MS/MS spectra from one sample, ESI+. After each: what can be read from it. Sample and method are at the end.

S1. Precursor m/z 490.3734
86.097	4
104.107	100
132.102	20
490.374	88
Likely LDGCC 16:0, CCCCCCCCCCCCCCCC(=O)OCC(O)COC(OCC[N+](C)(C)C)C(=O)[O-] or a close isomer (C26H51NO7, [M+H]+). Elutes at 10.4 min.
Ranked candidates for C26H51NO7 [M+H]+: 0.84 LDGCC 16:0, CCCCCCCCCCCCCCCC(=O)OCC(O)COC(OCC[N+](C)(C)C)C(=O)[O-] | 0.16 not listed

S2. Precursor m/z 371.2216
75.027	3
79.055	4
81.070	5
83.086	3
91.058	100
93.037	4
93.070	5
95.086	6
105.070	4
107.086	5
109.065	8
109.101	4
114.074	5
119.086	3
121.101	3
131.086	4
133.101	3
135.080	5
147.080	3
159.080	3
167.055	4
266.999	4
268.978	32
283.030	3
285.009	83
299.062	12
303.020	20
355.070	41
Likely siloxane background ion. Elutes at 10.4 min.

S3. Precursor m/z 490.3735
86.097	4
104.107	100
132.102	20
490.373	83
Likely LDGCC 16:0, CCCCCCCCCCCCCCCC(=O)OCC(O)COC(OCC[N+](C)(C)C)C(=O)[O-] or a close isomer (C26H51NO7, [M+H]+). Elutes at 10.5 min.
Ranked candidates for C26H51NO7 [M+H]+: 0.84 LDGCC 16:0, CCCCCCCCCCCCCCCC(=O)OCC(O)COC(OCC[N+](C)(C)C)C(=O)[O-] | 0.16 not listed

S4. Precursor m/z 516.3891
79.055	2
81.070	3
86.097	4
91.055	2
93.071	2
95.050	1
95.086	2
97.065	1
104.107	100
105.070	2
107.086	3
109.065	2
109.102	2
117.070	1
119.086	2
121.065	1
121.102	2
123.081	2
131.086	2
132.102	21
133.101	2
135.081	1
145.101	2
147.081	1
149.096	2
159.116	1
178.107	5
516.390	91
[M+H]+ of C28H53NO7; a weak lead is LDGCC 18:1, CCCCCCCCC=CCCCCCCCC(=O)OCC(O)COC(OCC[N+](C)(C)C)C(=O)[O-] or something close to it. Elutes at 10.5 min.
Ranked candidates for C28H53NO7 [M+H]+: 0.61 LDGCC 18:1, CCCCCCCCC=CCCCCCCCC(=O)OCC(O)COC(OCC[N+](C)(C)C)C(=O)[O-] | 0.39 not listed

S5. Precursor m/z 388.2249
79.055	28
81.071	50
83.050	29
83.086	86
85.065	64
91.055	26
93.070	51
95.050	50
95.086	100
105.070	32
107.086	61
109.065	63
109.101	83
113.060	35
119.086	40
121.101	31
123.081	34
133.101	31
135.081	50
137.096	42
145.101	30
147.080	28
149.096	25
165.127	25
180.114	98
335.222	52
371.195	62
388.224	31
Fragments with one fitting formula: 109.101 C8H13+, 95.086 C7H11+, 83.086 C6H11+. Formula candidates: C20H35ClNO4+ (95% of fragment height). Elutes at 10.5 min.

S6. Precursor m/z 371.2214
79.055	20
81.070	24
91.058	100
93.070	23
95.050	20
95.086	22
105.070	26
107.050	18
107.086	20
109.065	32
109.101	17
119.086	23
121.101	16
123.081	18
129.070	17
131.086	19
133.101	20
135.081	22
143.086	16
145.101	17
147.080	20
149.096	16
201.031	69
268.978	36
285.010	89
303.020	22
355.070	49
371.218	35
The ion is C23H31O4+. Elutes at 10.6 min.

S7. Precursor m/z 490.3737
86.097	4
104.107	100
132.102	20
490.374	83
Likely LDGCC 16:0, CCCCCCCCCCCCCCCC(=O)OCC(O)COC(OCC[N+](C)(C)C)C(=O)[O-] or a close isomer (C26H51NO7, [M+H]+). Elutes at 10.6 min.
Ranked candidates for C26H51NO7 [M+H]+: 0.84 LDGCC 16:0, CCCCCCCCCCCCCCCC(=O)OCC(O)COC(OCC[N+](C)(C)C)C(=O)[O-] | 0.16 not listed

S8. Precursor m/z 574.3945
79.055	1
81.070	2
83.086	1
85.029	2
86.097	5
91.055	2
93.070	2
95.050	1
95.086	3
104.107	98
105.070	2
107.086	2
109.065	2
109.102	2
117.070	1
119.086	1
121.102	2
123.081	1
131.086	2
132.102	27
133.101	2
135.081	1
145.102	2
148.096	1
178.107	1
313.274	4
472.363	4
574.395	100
Fragments with one fitting formula: 132.102 C6H14NO2+, 104.107 C5H14NO+. Possible markers: 104.107 (choline). Formula candidates: C30H56NO9+ (100% of fragment height). Elutes at 10.6 min.

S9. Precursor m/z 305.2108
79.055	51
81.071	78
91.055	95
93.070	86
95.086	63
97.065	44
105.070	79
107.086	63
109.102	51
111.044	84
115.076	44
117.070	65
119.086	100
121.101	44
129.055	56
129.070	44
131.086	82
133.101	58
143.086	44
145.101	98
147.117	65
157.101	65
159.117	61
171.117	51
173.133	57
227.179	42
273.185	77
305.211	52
Losses from the precursor: CH4O to 273.185. A weak lead: MG 16:4, C19H30O4, [M+H-H2O]+. Elutes at 10.6 min.

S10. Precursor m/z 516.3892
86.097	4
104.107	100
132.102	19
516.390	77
[M+H]+ of C28H53NO7; a weak lead is LDGCC 18:1, CCCCCCCCC=CCCCCCCCC(=O)OCC(O)COC(OCC[N+](C)(C)C)C(=O)[O-] or something close to it. Elutes at 10.6 min.
Ranked candidates for C28H53NO7 [M+H]+: 0.63 LDGCC 18:1, CCCCCCCCC=CCCCCCCCC(=O)OCC(O)COC(OCC[N+](C)(C)C)C(=O)[O-] | 0.37 not listed

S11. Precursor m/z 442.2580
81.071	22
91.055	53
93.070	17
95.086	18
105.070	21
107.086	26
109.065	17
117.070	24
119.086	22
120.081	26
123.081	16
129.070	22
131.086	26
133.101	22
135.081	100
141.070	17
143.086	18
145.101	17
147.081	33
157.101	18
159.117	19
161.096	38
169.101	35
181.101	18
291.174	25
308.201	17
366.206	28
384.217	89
Tentative composition C26H36NO5+. Elutes at 10.7 min.

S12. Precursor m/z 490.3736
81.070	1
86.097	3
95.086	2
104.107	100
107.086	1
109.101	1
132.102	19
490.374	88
Likely LDGCC 16:0, CCCCCCCCCCCCCCCC(=O)OCC(O)COC(OCC[N+](C)(C)C)C(=O)[O-] or a close isomer (C26H51NO7, [M+H]+). Elutes at 10.7 min.
Ranked candidates for C26H51NO7 [M+H]+: 0.84 LDGCC 16:0, CCCCCCCCCCCCCCCC(=O)OCC(O)COC(OCC[N+](C)(C)C)C(=O)[O-] | 0.16 not listed

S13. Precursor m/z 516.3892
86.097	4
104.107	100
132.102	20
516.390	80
[M+H]+ of C28H53NO7; a weak lead is LDGCC 18:1, CCCCCCCCC=CCCCCCCCC(=O)OCC(O)COC(OCC[N+](C)(C)C)C(=O)[O-] or something close to it. Elutes at 10.7 min.
Ranked candidates for C28H53NO7 [M+H]+: 0.63 LDGCC 18:1, CCCCCCCCC=CCCCCCCCC(=O)OCC(O)COC(OCC[N+](C)(C)C)C(=O)[O-] | 0.37 not listed

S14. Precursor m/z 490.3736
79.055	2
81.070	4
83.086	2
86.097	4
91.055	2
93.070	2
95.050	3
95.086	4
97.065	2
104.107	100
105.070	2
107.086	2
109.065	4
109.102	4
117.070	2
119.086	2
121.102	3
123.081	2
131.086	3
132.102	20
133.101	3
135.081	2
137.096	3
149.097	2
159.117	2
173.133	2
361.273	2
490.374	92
Likely LDGCC 16:0, CCCCCCCCCCCCCCCC(=O)OCC(O)COC(OCC[N+](C)(C)C)C(=O)[O-] or a close isomer (C26H51NO7, [M+H]+). Elutes at 10.8 min.
Ranked candidates for C26H51NO7 [M+H]+: 0.79 LDGCC 16:0, CCCCCCCCCCCCCCCC(=O)OCC(O)COC(OCC[N+](C)(C)C)C(=O)[O-] | 0.21 not listed

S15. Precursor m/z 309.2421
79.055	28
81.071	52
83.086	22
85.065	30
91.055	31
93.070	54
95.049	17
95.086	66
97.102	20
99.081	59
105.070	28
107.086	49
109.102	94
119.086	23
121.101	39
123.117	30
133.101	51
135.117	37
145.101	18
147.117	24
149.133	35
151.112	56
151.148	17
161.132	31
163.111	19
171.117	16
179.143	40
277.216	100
Losses from the precursor: CH4O to 277.216. Probably FA 18:3;O methyl ester, C19H32O3, as [M+H]+. Elutes at 10.9 min.

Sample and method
Source given for the study: environmental samples
MS platform: Q Exactive
Sample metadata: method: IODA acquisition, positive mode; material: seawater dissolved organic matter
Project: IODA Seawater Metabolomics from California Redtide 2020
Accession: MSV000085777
